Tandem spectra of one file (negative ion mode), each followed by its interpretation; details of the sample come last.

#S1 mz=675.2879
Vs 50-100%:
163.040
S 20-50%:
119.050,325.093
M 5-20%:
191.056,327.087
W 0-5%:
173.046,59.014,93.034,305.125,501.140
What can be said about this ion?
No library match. Formula candidates: C31H47O16-, score 0.89. Top candidate: [M-H]- of C31H48O16. Assuming C31H47O16-: assigned ions: 327.087 C18H15O6-, 325.093 C15H17O8-, 191.056 C7H11O6-, 173.046 C7H9O5-, 163.040 C9H7O3-, 119.050 C8H7O-. Energy setting: 27.5.

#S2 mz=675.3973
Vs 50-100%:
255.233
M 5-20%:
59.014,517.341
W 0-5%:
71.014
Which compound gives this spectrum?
Best ion formula, uncertain: C34H59O13-. (p = 0.51). Energy setting: 27.5.
Annotated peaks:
255.233 C16H31O2-
59.014 C2H3O2-

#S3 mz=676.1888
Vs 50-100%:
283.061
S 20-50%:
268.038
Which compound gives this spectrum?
Best ion formula, uncertain: C31H34NO16-. (p = 0.59). Energy setting: 27.5.
Annotated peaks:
283.061 C16H11O5-
268.038 C15H8O5-•

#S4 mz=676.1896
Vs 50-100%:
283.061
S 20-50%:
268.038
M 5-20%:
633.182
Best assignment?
Best ion formula, uncertain: C31H34NO16-. (p = 0.59). Energy setting: 27.5.
Annotated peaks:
633.182 C30H33O15- (loss of HNCO)
283.061 C16H11O5-
268.038 C15H8O5-•

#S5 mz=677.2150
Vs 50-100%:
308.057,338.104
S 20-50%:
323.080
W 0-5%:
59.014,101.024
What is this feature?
The ion at 338.104 would be the monomer if this is a proton-bound dimer. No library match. Formula candidates: C38H33N2O10-, score 0.09. Energy setting: 27.5.

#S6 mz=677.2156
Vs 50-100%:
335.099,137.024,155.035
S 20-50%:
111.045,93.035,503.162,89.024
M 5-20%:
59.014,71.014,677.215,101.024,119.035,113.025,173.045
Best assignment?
Best ion formula, uncertain: C25H41O21-. Likely class: Organooxygen compounds. (p = 0.63). Energy setting: 27.5.
Ranked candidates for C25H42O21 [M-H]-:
COC1OC(C)C(O)C(OC2OC(CO)C(O)C(O)C2O)C1OC1OC(COC2OC(C(=O)O)C(O)C(O)C2O)C(O)C(O)C1O 0.07
OCC1OC(OCC2OC(OCC3OC(OCC4OC(OCC5OC(O)C(O)C5O)C(O)C4O)C(O)C3O)C(O)C2O)C(O)C1O 0.04
COC1C(O)CC(OCC2OC(OCC3OC(OC4C(O)C(O)OC(CO)C4O)C(O)C(O)C3O)C(O)C(O)C2O)OC1C(=O)O (in silico) 0.03
other 0.86
Annotated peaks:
677.215 C25H41O21- precursor
503.162 C18H31O16-
335.099 C13H19O10-
173.045 C7H9O5-
155.035 C7H7O4-
137.024 C7H5O3-
119.035 C4H7O4-
113.025 C5H5O3-
111.045 C6H7O2-
101.024 C4H5O3-
93.035 C6H5O-
89.024 C3H5O3-
71.014 C3H3O2-
59.014 C2H3O2-

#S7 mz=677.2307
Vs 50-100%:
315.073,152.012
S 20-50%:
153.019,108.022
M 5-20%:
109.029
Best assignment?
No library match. Formula candidates: C29H41O18-, score 0.87. Top candidate: [M-H]- of C29H42O18. Assuming C29H41O18-: assigned ions: 315.073 C13H15O9-, 153.019 C7H5O4-, 109.029 C6H5O2-. Energy setting: 27.5.

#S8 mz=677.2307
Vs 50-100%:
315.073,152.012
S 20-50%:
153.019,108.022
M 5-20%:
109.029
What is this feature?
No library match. Formula candidates: C29H41O18-, score 0.87. Top candidate: [M-H]- of C29H42O18. Assuming C29H41O18-: main product ions: 315.073 C13H15O9-, 153.019 C7H5O4-, 109.029 C6H5O2-. Energy setting: 27.5.

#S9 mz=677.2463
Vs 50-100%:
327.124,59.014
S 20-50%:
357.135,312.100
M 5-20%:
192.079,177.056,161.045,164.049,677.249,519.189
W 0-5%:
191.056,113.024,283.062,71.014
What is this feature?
Best ion formula, uncertain: C33H41O15-. (p = 0.84). Energy setting: 27.5.
Annotated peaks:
677.249 C33H41O15- precursor
519.189 C26H31O11-
357.135 C20H21O6-
327.124 C19H19O5-
312.100 C18H16O5-•
192.079 C11H12O3-•
191.056 C7H11O6-
177.056 C10H9O3-
161.045 C6H9O5-
59.014 C2H3O2-

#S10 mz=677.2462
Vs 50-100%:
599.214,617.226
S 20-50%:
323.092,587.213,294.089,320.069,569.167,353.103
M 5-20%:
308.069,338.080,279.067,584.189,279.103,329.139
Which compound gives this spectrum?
Best ion formula, uncertain: C33H41O15-. (p = 0.63). Energy setting: 27.5.
Annotated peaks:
617.226 C31H37O13- (loss of C2H4O2)
599.214 C31H35O12- (loss of C2H6O3)
587.213 C30H35O12- (loss of C3H6O3)
584.189 C30H32O12-•
353.103 C20H17O6-
338.080 C19H14O6-•
329.139 C19H21O5-
323.092 C19H15O5-
320.069 C19H12O5-•
308.069 C18H12O5-•
294.089 C18H14O4-•
279.103 C18H15O3-
279.067 C17H11O4-

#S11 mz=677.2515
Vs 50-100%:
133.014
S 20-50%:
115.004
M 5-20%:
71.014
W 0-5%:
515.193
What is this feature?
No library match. Formula candidates: C30H47O13P2-, score 0.14. Fragments with one fitting formula: 115.004 C4H3O4-, 71.014 C3H3O2-. Energy setting: 27.5.

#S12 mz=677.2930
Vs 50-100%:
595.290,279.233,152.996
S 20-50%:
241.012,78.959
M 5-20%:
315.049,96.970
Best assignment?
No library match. Formula candidates: C31H50O14P-, score 0.57. Top candidate: [M-H]- of C31H51O14P. Assuming C31H50O14P-: fragments: 595.290 C27H48O12P-, 315.049 C9H16O10P-, 279.233 C18H31O2-, 241.012 C6H10O8P-, 152.996 C3H6O5P-, 96.970 H2O4P-, 78.959 O3P-. Energy setting: 27.5.

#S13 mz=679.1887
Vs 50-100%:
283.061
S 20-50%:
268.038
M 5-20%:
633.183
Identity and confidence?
Best ion formula, uncertain: C31H35O17-. (p = 0.84). Energy setting: 27.5.
Annotated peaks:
633.183 C30H33O15- (loss of CH2O2)
283.061 C16H11O5-
268.038 C15H8O5-•

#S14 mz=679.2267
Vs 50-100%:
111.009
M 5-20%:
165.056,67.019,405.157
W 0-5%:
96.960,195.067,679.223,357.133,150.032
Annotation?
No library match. No confident formula. Fragments with one fitting formula: 111.009 C5H3O3-, 67.019 C4H3O-. Energy setting: 27.5.

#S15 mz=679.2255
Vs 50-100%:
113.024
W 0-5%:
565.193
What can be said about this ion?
Best ion formula, uncertain: C32H39O16-. (p = 0.86). Energy setting: 27.5.
Annotated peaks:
113.024 C5H5O3-

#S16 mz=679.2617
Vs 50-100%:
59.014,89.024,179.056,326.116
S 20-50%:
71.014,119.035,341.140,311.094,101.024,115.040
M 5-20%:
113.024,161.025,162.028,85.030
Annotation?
Best ion formula, uncertain: C33H43O15-. (p = 0.79). Energy setting: 27.5.
Annotated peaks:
341.140 C20H21O5-
326.116 C19H18O5-•
311.094 C18H15O5-
179.056 C6H11O6-
161.025 C9H5O3-
119.035 C4H7O4-
115.040 C5H7O3-
113.024 C5H5O3-
101.024 C4H5O3-
89.024 C3H5O3-
85.030 C4H5O2-
71.014 C3H3O2-
59.014 C2H3O2-

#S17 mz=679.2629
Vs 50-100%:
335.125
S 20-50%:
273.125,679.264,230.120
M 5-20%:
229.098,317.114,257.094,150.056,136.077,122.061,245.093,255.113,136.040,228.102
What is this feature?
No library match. No confident formula. Fragments with one fitting formula: 136.077 C8H10NO-, 122.061 C7H8NO-. Energy setting: 27.5.

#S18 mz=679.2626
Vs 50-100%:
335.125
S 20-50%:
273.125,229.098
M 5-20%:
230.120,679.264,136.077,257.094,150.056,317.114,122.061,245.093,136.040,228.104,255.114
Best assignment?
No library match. No confident formula. Fragments with one fitting formula: 136.077 C8H10NO-, 122.061 C7H8NO-. Energy setting: 27.5.

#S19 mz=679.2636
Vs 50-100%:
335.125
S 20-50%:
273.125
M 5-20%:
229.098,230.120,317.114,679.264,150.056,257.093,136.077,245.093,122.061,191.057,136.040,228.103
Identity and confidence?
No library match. No confident formula. Fragments with one fitting formula: 136.077 C8H10NO-, 122.061 C7H8NO-. Energy setting: 27.5.

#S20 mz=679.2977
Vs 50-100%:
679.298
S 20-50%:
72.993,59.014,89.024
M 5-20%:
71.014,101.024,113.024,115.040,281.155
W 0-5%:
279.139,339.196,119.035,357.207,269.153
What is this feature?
C34H47O14-; most likely C34H48O14 as [M-H]-. No structure assigned. (p = 0.86). Energy setting: 27.5.
Annotated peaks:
679.298 C34H47O14- precursor
357.207 C22H29O4-
339.196 C22H27O3-
281.155 C19H21O2-
279.139 C19H19O2-
119.035 C4H7O4-
115.040 C5H7O3-
113.024 C5H5O3-
101.024 C4H5O3-
89.024 C3H5O3-
72.993 C2HO3-
71.014 C3H3O2-
59.014 C2H3O2-

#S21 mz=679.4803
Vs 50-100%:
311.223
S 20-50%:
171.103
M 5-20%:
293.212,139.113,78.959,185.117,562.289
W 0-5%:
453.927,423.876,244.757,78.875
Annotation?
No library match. No confident formula. Fragments with one fitting formula: 171.103 C9H15O3-, 139.113 C9H15O-. Energy setting: 27.5.

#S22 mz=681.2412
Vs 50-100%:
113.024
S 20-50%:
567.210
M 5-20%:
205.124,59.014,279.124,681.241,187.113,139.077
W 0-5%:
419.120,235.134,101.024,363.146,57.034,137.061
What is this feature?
Best ion formula, uncertain: C32H41O16-. (p = 0.83). Energy setting: 27.5.
Annotated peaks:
681.241 C32H41O16- precursor
567.210 C27H35O13-
279.124 C15H19O5-
205.124 C13H17O2-
187.113 C13H15O-
139.077 C8H11O2-
113.024 C5H5O3-
59.014 C2H3O2-

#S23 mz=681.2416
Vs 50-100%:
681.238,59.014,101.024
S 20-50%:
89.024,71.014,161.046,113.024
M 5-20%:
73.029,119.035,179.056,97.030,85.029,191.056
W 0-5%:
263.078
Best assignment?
[M-H]- of C32H42O16; a weak lead is COc1cc(C2OCC3C(c4ccc(OC5OC(COC6OC(CO)C(O)C(O)C6O)C(O)C(O)C5O)c(OC)c4)OCC23)ccc1O or something close to it. (p = 0.51). Energy setting: 27.5.
Ranked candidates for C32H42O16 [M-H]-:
COc1cc(C2OCC3C(c4ccc(OC5OC(COC6OC(CO)C(O)C(O)C6O)C(O)C(O)C5O)c(OC)c4)OCC23)ccc1O 0.10
other 0.90
Annotated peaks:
681.238 C32H41O16- precursor
263.078 C10H15O8-
191.056 C7H11O6-
179.056 C6H11O6-
161.046 C6H9O5-
119.035 C4H7O4-
113.024 C5H5O3-
101.024 C4H5O3-
97.030 C5H5O2-
89.024 C3H5O3-
85.029 C4H5O2-
73.029 C3H5O2-
71.014 C3H3O2-
59.014 C2H3O2-

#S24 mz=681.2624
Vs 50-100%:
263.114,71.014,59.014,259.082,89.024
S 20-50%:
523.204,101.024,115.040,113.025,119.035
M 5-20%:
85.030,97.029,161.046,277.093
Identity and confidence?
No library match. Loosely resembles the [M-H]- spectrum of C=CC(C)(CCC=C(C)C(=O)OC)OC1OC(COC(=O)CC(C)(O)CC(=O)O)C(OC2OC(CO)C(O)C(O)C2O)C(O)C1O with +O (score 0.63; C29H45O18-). Formula candidates: C29H45O18-, score 0.78. Assuming C29H45O18-: fragments: 523.204 C22H35O14-, 277.093 C11H17O8-, 263.114 C11H19O7-, 259.082 C11H15O7-, 161.046 C6H9O5-, 119.035 C4H7O4-, 115.040 C5H7O3-, 113.025 C5H5O3-, 101.024 C4H5O3-, 97.029 C5H5O2-, 89.024 C3H5O3-, 85.030 C4H5O2-, 71.014 C3H3O2-, 59.014 C2H3O2-. Energy setting: 27.5.

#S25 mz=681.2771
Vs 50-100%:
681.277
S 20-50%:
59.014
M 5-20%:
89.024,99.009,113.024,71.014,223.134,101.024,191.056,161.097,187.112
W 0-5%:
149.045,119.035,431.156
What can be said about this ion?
Best ion formula, uncertain: C33H45O15-. (p = 0.65). Energy setting: 27.5.
Annotated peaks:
681.277 C33H45O15- precursor
431.156 C19H27O11-
223.134 C13H19O3-
191.056 C7H11O6-
187.112 C13H15O-
161.097 C11H13O-
149.045 C5H9O5-
119.035 C4H7O4-
113.024 C5H5O3-
101.024 C4H5O3-
99.009 C4H3O3-
89.024 C3H5O3-
71.014 C3H3O2-
59.014 C2H3O2-

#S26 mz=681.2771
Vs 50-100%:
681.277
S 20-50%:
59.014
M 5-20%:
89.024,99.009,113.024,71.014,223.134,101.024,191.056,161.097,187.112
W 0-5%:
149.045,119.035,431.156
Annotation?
Best ion formula, uncertain: C33H45O15-. (p = 0.65). Energy setting: 27.5.
Annotated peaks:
681.277 C33H45O15- precursor
431.156 C19H27O11-
223.134 C13H19O3-
191.056 C7H11O6-
187.112 C13H15O-
161.097 C11H13O-
149.045 C5H9O5-
119.035 C4H7O4-
113.024 C5H5O3-
101.024 C4H5O3-
99.009 C4H3O3-
89.024 C3H5O3-
71.014 C3H3O2-
59.014 C2H3O2-

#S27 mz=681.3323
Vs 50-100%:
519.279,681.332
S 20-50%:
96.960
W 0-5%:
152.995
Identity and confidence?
Best ion formula, uncertain: C35H53O11S-. (p = 0.57). Energy setting: 27.5.
Annotated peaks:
681.332 C35H53O11S- precursor
519.279 C29H43O6S-
96.960 HO4S-

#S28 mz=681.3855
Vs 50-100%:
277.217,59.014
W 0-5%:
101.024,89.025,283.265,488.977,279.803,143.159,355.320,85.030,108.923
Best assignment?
Best ion formula, uncertain: C36H57O12-. (p = 0.69). Energy setting: 27.5.
Annotated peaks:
277.217 C18H29O2-
59.014 C2H3O2-

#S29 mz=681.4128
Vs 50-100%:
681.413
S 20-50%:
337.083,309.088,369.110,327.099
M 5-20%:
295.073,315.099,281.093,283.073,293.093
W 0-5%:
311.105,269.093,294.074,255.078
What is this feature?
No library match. Formula candidates: C39H57N2O8-, score 0.13. Energy setting: 27.5.

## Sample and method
Organism listed for the study: Coptis chinensis
Acquired on: Q Exactive
Data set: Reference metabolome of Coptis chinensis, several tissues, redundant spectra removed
